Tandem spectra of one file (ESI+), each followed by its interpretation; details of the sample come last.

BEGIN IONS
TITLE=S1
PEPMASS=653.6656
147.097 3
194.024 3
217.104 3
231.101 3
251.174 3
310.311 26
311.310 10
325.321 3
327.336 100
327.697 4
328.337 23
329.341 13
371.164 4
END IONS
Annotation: Tentative composition C40H85N4O2+. Elutes at 6.7 min.
Fragment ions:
310.311: C20H40NO+
327.336: C20H43N2O+
329.341: C21H45O2+

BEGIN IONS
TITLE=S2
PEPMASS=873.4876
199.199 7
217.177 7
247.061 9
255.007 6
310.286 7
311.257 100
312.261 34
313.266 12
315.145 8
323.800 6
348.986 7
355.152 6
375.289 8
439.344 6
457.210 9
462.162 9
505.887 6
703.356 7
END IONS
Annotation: Tentative composition C41H79O15P2+. Elutes at 7.3 min.
Ranked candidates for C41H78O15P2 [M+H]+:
CCCCCCC=CCCCCCCCC(=O)OCC(O)COP(=O)(O)OCC(O)COP(=O)(O)OCC(O)COC(=O)CCCCCCCC=CCCCCCC 0.20
CCCC=CCC=CCCCCCCCC(=O)OCC(O)COP(=O)(O)OCC(O)COP(=O)(O)OCC(O)COC(=O)CCCCCCCCCCCCCCC 0.04
CCCCCCCCC=CCCCCCC(=O)OCC(O)COP(=O)(O)OCC(O)COP(=O)(O)OCC(O)COC(=O)CCCCCC=CCCCCCCCC 0.03
none of these 0.73
Fragment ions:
247.061: C13H11O5+
311.257: C19H35O3+
315.145: C15H23O7+
375.289: C24H39O3+
703.356: C31H61O13P2+

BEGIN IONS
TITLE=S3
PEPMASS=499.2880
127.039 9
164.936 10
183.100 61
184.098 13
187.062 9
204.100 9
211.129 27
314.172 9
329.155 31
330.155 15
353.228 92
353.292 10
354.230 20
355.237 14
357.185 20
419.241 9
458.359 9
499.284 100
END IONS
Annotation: Tentative composition C24H44NaO9+. Elutes at 6.7 min.
Ranked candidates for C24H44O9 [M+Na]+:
CCCCCCCCCCCC(CC(=O)OC(C)CC(=O)O)OC1OC(C)C(O)C(O)C1O 0.06
CCCCCCCC(CC(=O)O)OC(=O)CC(CCCCC)OC1OC(C)C(O)C(O)C1O 0.04
none of these 0.90
Fragment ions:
127.039: C6H7O3+
183.100: C10H15O3+
211.129: C10H20NaO3+
329.155: C14H26NaO7+
353.228: C18H34NaO5+
357.185: C16H30NaO7+
499.284: C24H44NaO9+ (precursor)

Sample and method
Source: Pseudomonas aeruginosa
MS platform: maXis
Preparation in this study: Isolates grown on Todd Hewitt agar plates, extracted and analyzed by LC-MS on a maXis qTOF.
Study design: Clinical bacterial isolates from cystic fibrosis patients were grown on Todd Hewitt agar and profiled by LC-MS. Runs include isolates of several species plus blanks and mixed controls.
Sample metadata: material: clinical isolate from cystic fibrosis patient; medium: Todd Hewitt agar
Dataset: CF Strains Todd Hewitt Agar
Keywords: Cystic fibrosis, bacterial isolates
